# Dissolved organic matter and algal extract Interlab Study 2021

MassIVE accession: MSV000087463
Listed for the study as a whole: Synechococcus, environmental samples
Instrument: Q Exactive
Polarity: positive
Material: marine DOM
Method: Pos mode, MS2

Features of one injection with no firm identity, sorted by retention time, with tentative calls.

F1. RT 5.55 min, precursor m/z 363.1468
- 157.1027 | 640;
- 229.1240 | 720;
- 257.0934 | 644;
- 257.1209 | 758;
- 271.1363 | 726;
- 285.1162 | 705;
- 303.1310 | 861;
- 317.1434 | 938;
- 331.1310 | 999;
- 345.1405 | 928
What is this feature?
Ion C19H23O7+, likely [M+H]+ of C19H22O7; structure open. (p = 0.95).
Assigned peaks: 317.1434 C18H21O5+ loss of CH2O2 | 285.1162 C17H17O4+ loss of C2H6O3 | 271.1363 C17H19O3+ loss of C2H4O4 | 257.1209 C16H17O3+ loss of C3H6O4 | 229.1240 C15H17O2+ loss of C4H6O5 | 157.1027 C12H13+
Possible structures for C19H22O7 [M+H]+ (probability): 0.15 Nagilactone C, CC(C)c1oc(=O)cc2c1C(O)C1OC(=O)C3(C)C(O)C4OC4C2(C)C13 | 0.12 CC1C(=O)OC2CC34C5OC(=O)C3(OC3OC(=O)C(C)C34C(C)C5C)C21 | 0.10 COC(=O)CC1OC(=O)C=C2C3(C)CCCC4(C)C(=O)OC(C43)C3OC213 | 0.04 CC(CO)C1OC(=O)C=C2C3(C)CC4OC4C4(C)C(=O)OC(C34)C3OC213 | 0.59 none of these

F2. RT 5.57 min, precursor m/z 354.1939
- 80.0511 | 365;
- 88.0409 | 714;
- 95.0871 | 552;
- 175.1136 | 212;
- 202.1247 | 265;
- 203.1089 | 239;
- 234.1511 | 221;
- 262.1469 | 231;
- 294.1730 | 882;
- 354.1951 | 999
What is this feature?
Ion C18H28NO6+, likely [M+H]+ of C18H27NO6; structure open. (p = 0.86).
Assigned peaks: 354.1951 C18H28NO6+ precursor | 294.1730 C16H24NO4+ loss of C2H4O2 | 262.1469 C15H20NO3+ loss of C3H8O3 | 234.1511 C14H20NO2+ loss of C4H8O4 | 203.1089 C13H15O2+ loss of C5H13NO4 | 202.1247 C13H16NO+ loss of C5H12O5 | 175.1136 C12H15O+ loss of C6H13NO5 | 95.0871 C7H11+ | 88.0409 C3H6NO2+ | 80.0511 C5H6N+

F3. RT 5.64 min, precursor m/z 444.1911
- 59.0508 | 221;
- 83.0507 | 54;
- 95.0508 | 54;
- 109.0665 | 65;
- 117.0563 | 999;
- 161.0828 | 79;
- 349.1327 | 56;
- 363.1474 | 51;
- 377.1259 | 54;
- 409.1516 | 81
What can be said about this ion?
Tentative formulas, best first: C20H30NO10+, score 0.24. By mass alone: 117.0563 C5H9O3+, 109.0665 C7H9O+, 95.0508 C6H7O+, 83.0507 C5H7O+.

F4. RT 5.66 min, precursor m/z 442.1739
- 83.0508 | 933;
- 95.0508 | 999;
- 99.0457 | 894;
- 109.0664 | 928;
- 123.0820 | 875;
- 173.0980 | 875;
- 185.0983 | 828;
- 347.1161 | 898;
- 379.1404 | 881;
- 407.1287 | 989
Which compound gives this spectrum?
Ion formula probably C20H28NO10+. (p = 0.57).
Assigned peaks: 347.1161 C18H19O7+ loss of C2H9NO3 | 185.0983 C13H13O+ | 173.0980 C12H13O+ | 109.0664 C7H9O+ | 99.0457 C5H7O2+ | 95.0508 C6H7O+ | 83.0508 C5H7O+

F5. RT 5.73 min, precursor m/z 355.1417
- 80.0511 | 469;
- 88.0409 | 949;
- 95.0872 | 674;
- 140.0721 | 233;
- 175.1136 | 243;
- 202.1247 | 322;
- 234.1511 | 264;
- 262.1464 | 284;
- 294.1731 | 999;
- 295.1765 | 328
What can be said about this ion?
Ion formula C17H23O8+; adduct and structure open. A better scan would help confirm this. Much of the strong signal is not assigned to this ion.

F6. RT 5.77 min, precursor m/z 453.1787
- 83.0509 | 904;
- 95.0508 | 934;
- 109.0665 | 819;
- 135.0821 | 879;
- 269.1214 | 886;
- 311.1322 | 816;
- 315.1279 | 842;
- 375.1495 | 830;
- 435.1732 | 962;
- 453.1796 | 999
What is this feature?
Ion formula probably C22H29O10+. (p = 0.81).
Assigned peaks: 453.1796 C22H29O10+ precursor | 375.1495 C20H23O7+ loss of C2H6O3 | 311.1322 C19H19O4+ loss of C3H10O6 | 269.1214 C17H17O3+ loss of C5H12O7 | 109.0665 C7H9O+ | 95.0508 C6H7O+ | 83.0509 C5H7O+

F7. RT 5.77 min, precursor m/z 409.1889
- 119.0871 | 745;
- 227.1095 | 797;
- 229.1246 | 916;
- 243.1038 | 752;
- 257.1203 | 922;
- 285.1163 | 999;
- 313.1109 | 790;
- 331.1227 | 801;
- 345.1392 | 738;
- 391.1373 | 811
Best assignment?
Ion formula probably C21H29O8+. (p = 0.57).
Assigned peaks: 331.1227 C18H19O6+ loss of C3H10O2 | 313.1109 C18H17O5+ loss of C3H12O3 | 257.1203 C16H17O3+ loss of C5H12O5 | 243.1038 C15H15O3+ loss of C6H14O5 | 229.1246 C15H17O2+ loss of C6H12O6 | 227.1095 C15H15O2+ loss of C6H14O6 | 119.0871 C9H11+

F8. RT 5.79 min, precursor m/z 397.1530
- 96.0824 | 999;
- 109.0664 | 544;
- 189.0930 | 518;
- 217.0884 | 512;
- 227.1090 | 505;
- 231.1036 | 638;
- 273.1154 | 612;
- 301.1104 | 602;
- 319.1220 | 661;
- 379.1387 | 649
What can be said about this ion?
Ion C19H25O9+, likely [M+H]+ of C19H24O9; structure open. (p = 0.95).
Assigned peaks: 319.1220 C17H19O6+ loss of C2H6O3 | 301.1104 C17H17O5+ loss of C2H8O4 | 273.1154 C16H17O4+ loss of C3H8O5 | 231.1036 C14H15O3+ loss of C5H10O6 | 227.1090 C15H15O2+ loss of C4H10O7 | 217.0884 C13H13O3+ loss of C6H12O6 | 189.0930 C12H13O2+ | 109.0664 C7H9O+

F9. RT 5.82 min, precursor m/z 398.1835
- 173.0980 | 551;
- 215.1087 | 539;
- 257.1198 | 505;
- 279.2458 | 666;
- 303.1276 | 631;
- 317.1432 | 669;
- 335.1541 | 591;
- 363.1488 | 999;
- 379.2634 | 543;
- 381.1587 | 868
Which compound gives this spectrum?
Ion formula probably C19H28NO8+. (p = 0.88).
Assigned peaks: 381.1587 C19H25O8+ loss of NH3 | 363.1488 C19H23O7+ loss of H2O + NH3 | 335.1541 C18H23O6+ loss of CH5NO2 | 317.1432 C18H21O5+ loss of CH7NO3 | 303.1276 C17H19O5+ loss of C2H9NO3 | 257.1198 C16H17O3+ loss of C3H11NO5 | 215.1087 C14H15O2+ loss of C5H13NO6 | 173.0980 C12H13O+
Possible structures for C19H24O8 [M+NH4]+ (probability): 0.09 3,15-Diacetyldeoxynivalenol, CC(=O)OCC12C(C=C(C)C(=O)C1O)OC1C(OC(C)=O)CC2(C)C12CO2 | 0.08 8-Oxodiacetoxyscirpenol, CC(=O)OCC12CC(=O)C(C)=CC1OC1C(O)C(OC(C)=O)C2(C)C12CO2 | 0.05 CC(=O)OCC12C(C=C(C)C(=O)C1O)OC1C(O)C(C(C)=O)C2(C)C12CO2 | 0.78 none of these

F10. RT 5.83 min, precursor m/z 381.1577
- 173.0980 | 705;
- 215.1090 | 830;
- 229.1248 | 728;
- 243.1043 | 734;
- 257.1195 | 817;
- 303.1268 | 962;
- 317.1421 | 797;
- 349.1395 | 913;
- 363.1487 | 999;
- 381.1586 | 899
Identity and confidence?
Ion C19H25O8+, likely [M+H]+ of C19H24O8; structure open. (p = 0.88).
Assigned peaks: 381.1586 C19H25O8+ precursor | 363.1487 C19H23O7+ loss of H2O | 317.1421 C18H21O5+ loss of CH2O2 + H2O | 303.1268 C17H19O5+ loss of C2H6O3 | 257.1195 C16H17O3+ loss of C3H8O5 | 243.1043 C15H15O3+ loss of C4H10O5 | 229.1248 C15H17O2+ loss of C4H8O6 | 215.1090 C14H15O2+ loss of C5H10O6 | 173.0980 C12H13O+

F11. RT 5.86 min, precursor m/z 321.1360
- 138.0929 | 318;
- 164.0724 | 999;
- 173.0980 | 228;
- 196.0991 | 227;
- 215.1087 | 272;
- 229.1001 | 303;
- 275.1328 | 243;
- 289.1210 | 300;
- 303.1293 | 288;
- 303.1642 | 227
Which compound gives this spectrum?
By mass alone: 138.0929 C8H12NO+.

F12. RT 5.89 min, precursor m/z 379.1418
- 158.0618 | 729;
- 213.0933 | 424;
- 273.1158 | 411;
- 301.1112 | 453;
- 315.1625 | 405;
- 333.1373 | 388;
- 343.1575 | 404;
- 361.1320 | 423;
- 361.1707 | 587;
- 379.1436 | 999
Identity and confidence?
Ion formula C19H23O8+; adduct and structure open. (p = 0.91).
Assigned peaks: 379.1436 C19H23O8+ precursor | 361.1320 C19H21O7+ loss of H2O | 333.1373 C18H21O6+ loss of CH2O2 | 301.1112 C17H17O5+ loss of C2H6O3 | 273.1158 C16H17O4+ loss of C3H6O4 | 213.0933 C14H13O2+ loss of C5H10O6

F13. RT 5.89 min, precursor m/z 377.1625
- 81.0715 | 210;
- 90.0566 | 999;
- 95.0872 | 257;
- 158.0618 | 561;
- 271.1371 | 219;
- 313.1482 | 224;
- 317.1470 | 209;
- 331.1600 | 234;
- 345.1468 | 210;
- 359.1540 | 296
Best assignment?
Ion C20H25O7+, likely [M+H]+ of C20H24O7; structure open. (p = 0.88).
Assigned peaks: 359.1540 C20H23O6+ loss of H2O | 313.1482 C19H21O4+ loss of CH2O2 + H2O | 271.1371 C17H19O3+ loss of C3H6O4 | 95.0872 C7H11+ | 81.0715 C6H9+

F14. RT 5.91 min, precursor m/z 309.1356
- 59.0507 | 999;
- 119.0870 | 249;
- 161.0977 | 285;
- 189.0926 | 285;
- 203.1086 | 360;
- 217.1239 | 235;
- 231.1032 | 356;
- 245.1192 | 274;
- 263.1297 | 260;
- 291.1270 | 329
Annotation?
Losses from the precursor: H2O to 291.1270, CH2O2 + H2O to 245.1192. By mass alone: 119.0870 C9H11+.

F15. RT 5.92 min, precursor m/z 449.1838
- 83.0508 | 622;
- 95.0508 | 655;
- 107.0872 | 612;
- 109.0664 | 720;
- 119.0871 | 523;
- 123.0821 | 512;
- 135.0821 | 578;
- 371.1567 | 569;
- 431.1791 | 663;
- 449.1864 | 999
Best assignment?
Ion C23H29O9+, likely [M+H]+ of C23H28O9; structure open. (p = 0.84).
Assigned peaks: 449.1864 C23H29O9+ precursor | 119.0871 C9H11+ | 109.0664 C7H9O+ | 107.0872 C8H11+ | 95.0508 C6H7O+ | 83.0508 C5H7O+

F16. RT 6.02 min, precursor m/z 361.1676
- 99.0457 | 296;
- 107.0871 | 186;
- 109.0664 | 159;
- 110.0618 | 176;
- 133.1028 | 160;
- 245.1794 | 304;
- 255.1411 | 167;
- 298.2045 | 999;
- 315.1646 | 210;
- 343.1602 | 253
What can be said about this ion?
Ion C20H25O6+, likely [M+H]+ of C20H24O6; structure open. (p = 0.92).
Assigned peaks: 255.1411 C17H19O2+ loss of C3H6O4 | 109.0664 C7H9O+ | 107.0871 C8H11+ | 99.0457 C5H7O2+
Possible structures for C20H24O6 [M+H]+ (probability): 0.10 Triptolide, CC(C)C12OC1C1OC13C1(C)CCC4=C(COC4=O)C1CC1OC13C2O | 0.90 none of these

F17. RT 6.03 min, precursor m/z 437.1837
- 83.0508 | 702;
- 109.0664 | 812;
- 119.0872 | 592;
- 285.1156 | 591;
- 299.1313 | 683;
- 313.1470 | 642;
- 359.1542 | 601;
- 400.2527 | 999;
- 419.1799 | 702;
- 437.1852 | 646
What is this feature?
Ion formula probably C22H29O9+. (p = 0.81).
Assigned peaks: 437.1852 C22H29O9+ precursor | 359.1542 C20H23O6+ loss of C2H6O3 | 313.1470 C19H21O4+ loss of C3H8O5 | 299.1313 C18H19O4+ loss of C4H10O5 | 285.1156 C17H17O4+ loss of C5H12O5 | 119.0872 C9H11+ | 109.0664 C7H9O+ | 83.0508 C5H7O+
Possible structures for C22H28O9 [M+H]+ (probability): 0.37 holocanthone, CC(=O)OC1C(=O)OC2CC3C(C)=CC(=O)C(O)C3(C)C3C4(O)OCC23C1C(C)C4O | 0.63 none of these

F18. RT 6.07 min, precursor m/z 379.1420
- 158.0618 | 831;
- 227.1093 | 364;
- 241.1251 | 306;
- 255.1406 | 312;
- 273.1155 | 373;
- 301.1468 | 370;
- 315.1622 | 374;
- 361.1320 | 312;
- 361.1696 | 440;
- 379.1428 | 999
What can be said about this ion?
Ion formula C19H23O8+; adduct and structure open. (p = 0.91).
Assigned peaks: 379.1428 C19H23O8+ precursor | 361.1320 C19H21O7+ loss of H2O | 301.1468 C18H21O4+ loss of CH2O4 | 273.1155 C16H17O4+ loss of C3H6O4 | 255.1406 C17H19O2+ loss of C2H4O6 | 241.1251 C16H17O2+ loss of C3H6O6 | 227.1093 C15H15O2+ loss of C4H8O6

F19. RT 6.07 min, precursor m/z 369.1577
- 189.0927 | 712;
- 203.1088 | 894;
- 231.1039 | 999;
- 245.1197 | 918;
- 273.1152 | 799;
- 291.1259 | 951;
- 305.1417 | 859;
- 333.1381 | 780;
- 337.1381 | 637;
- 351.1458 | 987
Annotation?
Ion C18H25O8+, likely [M+H]+ of C18H24O8; structure open. (p = 0.88).
Assigned peaks: 333.1381 C18H21O6+ loss of 2 H2O | 305.1417 C17H21O5+ loss of CH2O2 + H2O | 291.1259 C16H19O5+ loss of C2H6O3 | 273.1152 C16H17O4+ loss of C2H8O4 | 245.1197 C15H17O3+ loss of C3H8O5 | 231.1039 C14H15O3+ loss of C4H10O5 | 203.1088 C13H15O2+ loss of C5H10O6 | 189.0927 C12H13O2+ loss of C6H12O6

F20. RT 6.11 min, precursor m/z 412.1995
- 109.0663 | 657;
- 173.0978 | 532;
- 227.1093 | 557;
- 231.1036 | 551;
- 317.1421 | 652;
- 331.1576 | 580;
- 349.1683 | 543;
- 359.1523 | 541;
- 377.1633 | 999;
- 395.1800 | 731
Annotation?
Ion formula probably C20H30NO8+. (p = 0.81).
Assigned peaks: 377.1633 C20H25O7+ loss of H2O + NH3 | 359.1523 C20H23O6+ loss of 2 H2O + NH3 | 349.1683 C19H25O6+ loss of CH5NO2 | 331.1576 C19H23O5+ loss of CH7NO3 | 317.1421 C18H21O5+ loss of C2H9NO3 | 231.1036 C14H15O3+ loss of C6H15NO5 | 173.0978 C12H13O+ | 109.0663 C7H9O+

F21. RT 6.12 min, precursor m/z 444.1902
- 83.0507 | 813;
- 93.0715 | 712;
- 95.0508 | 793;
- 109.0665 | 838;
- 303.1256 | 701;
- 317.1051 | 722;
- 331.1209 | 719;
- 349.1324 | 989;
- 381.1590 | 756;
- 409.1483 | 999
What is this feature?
Ion C20H30NO10+, likely [M+NH4]+ of C20H26O10; structure open. (p = 0.96).
Assigned peaks: 381.1590 C19H25O8+ loss of CH5NO2 | 349.1324 C18H21O7+ loss of C2H9NO3 | 331.1209 C18H19O6+ loss of C2H11NO4 | 317.1051 C17H17O6+ loss of C3H13NO4 | 303.1256 C17H19O5+ loss of C3H11NO5 | 109.0665 C7H9O+ | 95.0508 C6H7O+ | 93.0715 C7H9+ | 83.0507 C5H7O+

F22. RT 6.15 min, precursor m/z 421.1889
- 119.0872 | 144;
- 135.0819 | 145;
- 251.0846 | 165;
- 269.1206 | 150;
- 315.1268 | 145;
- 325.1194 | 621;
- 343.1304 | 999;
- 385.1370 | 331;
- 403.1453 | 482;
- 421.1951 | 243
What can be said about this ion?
Ion formula probably C22H29O8+. A better scan would help confirm this. (p = 0.80).
Assigned peaks: 421.1951 C22H29O8+ precursor | 315.1268 C18H19O5+ loss of C4H10O3 | 269.1206 C17H17O3+ loss of C5H12O5 | 119.0872 C9H11+

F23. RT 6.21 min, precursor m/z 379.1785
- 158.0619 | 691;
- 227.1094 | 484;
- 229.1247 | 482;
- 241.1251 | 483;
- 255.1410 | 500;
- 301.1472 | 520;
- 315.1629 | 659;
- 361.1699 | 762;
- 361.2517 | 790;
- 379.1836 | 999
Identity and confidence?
Ion C20H27O7+, likely [M+H]+ of C20H26O7; structure open. (p = 0.92).
Assigned peaks: 379.1836 C20H27O7+ precursor | 361.1699 C20H25O6+ loss of H2O | 315.1629 C19H23O4+ loss of CH2O2 + H2O | 301.1472 C18H21O4+ loss of C2H6O3 | 255.1410 C17H19O2+ loss of C3H8O5 | 241.1251 C16H17O2+ loss of C4H10O5 | 229.1247 C15H17O2+ loss of C5H10O5 | 227.1094 C15H15O2+ loss of C5H12O5

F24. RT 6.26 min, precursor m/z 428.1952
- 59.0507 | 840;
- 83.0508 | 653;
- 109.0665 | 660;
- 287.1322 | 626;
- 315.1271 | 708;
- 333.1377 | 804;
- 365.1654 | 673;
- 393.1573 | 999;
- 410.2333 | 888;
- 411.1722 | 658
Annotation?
Ion formula probably C20H30NO9+. (p = 0.71).
Assigned peaks: 393.1573 C20H25O8+ loss of H2O + NH3 | 365.1654 C19H25O7+ loss of CH5NO2 | 333.1377 C18H21O6+ loss of C2H9NO3 | 315.1271 C18H19O5+ loss of C2H11NO4 | 287.1322 C17H19O4+ loss of C3H11NO5 | 109.0665 C7H9O+ | 83.0508 C5H7O+ | 59.0507 C3H7O+

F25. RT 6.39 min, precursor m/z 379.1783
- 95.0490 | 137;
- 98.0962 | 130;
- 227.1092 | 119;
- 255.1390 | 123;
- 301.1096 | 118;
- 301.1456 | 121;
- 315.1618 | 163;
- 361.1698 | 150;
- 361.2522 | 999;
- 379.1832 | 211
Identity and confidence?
Ion C20H27O7+, likely [M+H]+ of C20H26O7; structure open. (p = 0.96).
Assigned peaks: 379.1832 C20H27O7+ precursor | 361.1698 C20H25O6+ loss of H2O | 315.1618 C19H23O4+ loss of CH2O2 + H2O | 301.1456 C18H21O4+ loss of C2H6O3 | 301.1096 C17H17O5+ loss of C3H10O2 | 227.1092 C15H15O2+ loss of C5H12O5

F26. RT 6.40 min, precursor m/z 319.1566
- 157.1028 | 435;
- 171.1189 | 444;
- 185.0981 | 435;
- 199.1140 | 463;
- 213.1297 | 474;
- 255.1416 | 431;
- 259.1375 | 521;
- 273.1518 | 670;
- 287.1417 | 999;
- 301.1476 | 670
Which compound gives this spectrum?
Losses from the precursor: H2O to 301.1476, CH2O2 to 273.1518, CH2O2 + H2O to 255.1416, C6H10O5 to 157.1028. By mass alone: 171.1189 C13H15+, 157.1028 C12H13+.

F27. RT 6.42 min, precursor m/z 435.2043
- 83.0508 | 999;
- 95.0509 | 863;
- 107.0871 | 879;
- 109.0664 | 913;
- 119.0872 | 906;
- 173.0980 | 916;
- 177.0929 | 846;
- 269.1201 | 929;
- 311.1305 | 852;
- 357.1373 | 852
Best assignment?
Ion formula probably C23H31O8+. (p = 0.59).
Assigned peaks: 357.1373 C20H21O6+ loss of C3H10O2 | 269.1201 C17H17O3+ loss of C6H14O5 | 177.0929 C11H13O2+ | 173.0980 C12H13O+ | 119.0872 C9H11+ | 109.0664 C7H9O+ | 107.0871 C8H11+ | 95.0509 C6H7O+ | 83.0508 C5H7O+

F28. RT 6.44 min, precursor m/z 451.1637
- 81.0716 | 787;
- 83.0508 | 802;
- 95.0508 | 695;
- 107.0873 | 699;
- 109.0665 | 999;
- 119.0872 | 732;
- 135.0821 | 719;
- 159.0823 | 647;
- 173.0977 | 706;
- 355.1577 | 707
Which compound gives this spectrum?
Ion C22H27O10+, likely [M+H]+ of C22H26O10; structure open. (p = 0.84).
Assigned peaks: 355.1577 C21H23O5+ loss of CH4O5 | 173.0977 C12H13O+ | 159.0823 C11H11O+ | 119.0872 C9H11+ | 109.0665 C7H9O+ | 107.0873 C8H11+ | 95.0508 C6H7O+ | 83.0508 C5H7O+ | 81.0716 C6H9+

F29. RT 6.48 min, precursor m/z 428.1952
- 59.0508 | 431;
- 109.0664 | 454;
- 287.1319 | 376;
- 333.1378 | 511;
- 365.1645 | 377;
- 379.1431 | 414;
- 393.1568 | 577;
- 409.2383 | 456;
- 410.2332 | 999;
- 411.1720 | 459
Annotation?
Ion C20H30NO9+, likely [M+NH4]+ of C20H26O9; structure open. (p = 0.97).
Assigned peaks: 393.1568 C20H25O8+ loss of H2O + NH3 | 379.1431 C19H23O8+ loss of CH7NO | 365.1645 C19H25O7+ loss of CH5NO2 | 333.1378 C18H21O6+ loss of C2H9NO3 | 287.1319 C17H19O4+ loss of C3H11NO5 | 109.0664 C7H9O+ | 59.0508 C3H7O+

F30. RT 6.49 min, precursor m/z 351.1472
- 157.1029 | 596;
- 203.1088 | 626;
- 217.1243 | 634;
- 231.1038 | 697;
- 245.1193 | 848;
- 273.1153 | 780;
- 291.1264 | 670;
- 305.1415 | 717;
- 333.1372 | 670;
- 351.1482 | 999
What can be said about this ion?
Ion C18H23O7+, likely [M+H]+ of C18H22O7; structure open. (p = 0.89).
Assigned peaks: 351.1482 C18H23O7+ precursor | 333.1372 C18H21O6+ loss of H2O | 305.1415 C17H21O5+ loss of CH2O2 | 291.1264 C16H19O5+ loss of C2H4O2 | 273.1153 C16H17O4+ loss of C2H6O3 | 245.1193 C15H17O3+ loss of C3H6O4 | 231.1038 C14H15O3+ loss of C4H8O4 | 217.1243 C14H17O2+ loss of C4H6O5 | 203.1088 C13H15O2+ loss of C5H8O5 | 157.1029 C12H13+ loss of C6H10O7

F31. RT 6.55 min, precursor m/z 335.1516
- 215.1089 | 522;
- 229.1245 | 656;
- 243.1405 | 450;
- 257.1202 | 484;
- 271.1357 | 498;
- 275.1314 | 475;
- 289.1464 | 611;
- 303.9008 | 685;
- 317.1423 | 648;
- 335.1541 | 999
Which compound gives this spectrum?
Ion C18H23O6+, likely [M+H]+ of C18H22O6; structure open. (p = 0.72).
Assigned peaks: 335.1541 C18H23O6+ precursor | 317.1423 C18H21O5+ loss of H2O | 289.1464 C17H21O4+ loss of CH2O2 | 275.1314 C16H19O4+ loss of C2H4O2 | 271.1357 C17H19O3+ loss of CH2O2 + H2O | 257.1202 C16H17O3+ loss of C2H6O3 | 243.1405 C16H19O2+ loss of C2H4O4 | 229.1245 C15H17O2+ loss of C3H6O4 | 215.1089 C14H15O2+ loss of C4H8O4

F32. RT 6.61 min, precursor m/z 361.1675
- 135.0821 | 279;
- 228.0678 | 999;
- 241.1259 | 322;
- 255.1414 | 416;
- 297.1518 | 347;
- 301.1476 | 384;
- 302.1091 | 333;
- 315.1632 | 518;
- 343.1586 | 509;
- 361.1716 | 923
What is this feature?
Losses from the precursor: H2O to 343.1586, CH2O2 to 315.1632, C2H4O2 to 301.1476, CH2O2 + H2O to 297.1518.

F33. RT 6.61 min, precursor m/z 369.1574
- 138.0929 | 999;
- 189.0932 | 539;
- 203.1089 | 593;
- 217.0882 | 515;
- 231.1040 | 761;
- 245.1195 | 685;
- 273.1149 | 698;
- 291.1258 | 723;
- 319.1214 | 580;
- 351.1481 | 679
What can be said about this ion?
Ion C18H25O8+, likely [M+H]+ of C18H24O8; structure open. (p = 0.97).
Assigned peaks: 351.1481 C18H23O7+ loss of H2O | 319.1214 C17H19O6+ loss of CH6O2 | 291.1258 C16H19O5+ loss of C2H6O3 | 273.1149 C16H17O4+ loss of C2H8O4 | 245.1195 C15H17O3+ loss of C3H8O5 | 231.1040 C14H15O3+ loss of C4H10O5 | 217.0882 C13H13O3+ loss of C5H12O5 | 203.1089 C13H15O2+ loss of C5H10O6 | 189.0932 C12H13O2+ loss of C6H12O6

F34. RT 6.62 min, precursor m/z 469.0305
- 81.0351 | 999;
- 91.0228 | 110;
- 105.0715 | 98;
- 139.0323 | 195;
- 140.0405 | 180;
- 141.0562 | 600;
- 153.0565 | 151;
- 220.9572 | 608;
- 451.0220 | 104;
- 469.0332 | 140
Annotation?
Losses from the precursor: H2O to 451.0220. By mass alone: 153.0565 C8H9O3+, 141.0562 C7H9O3+, 105.0715 C8H9+, 81.0351 C5H5O+.
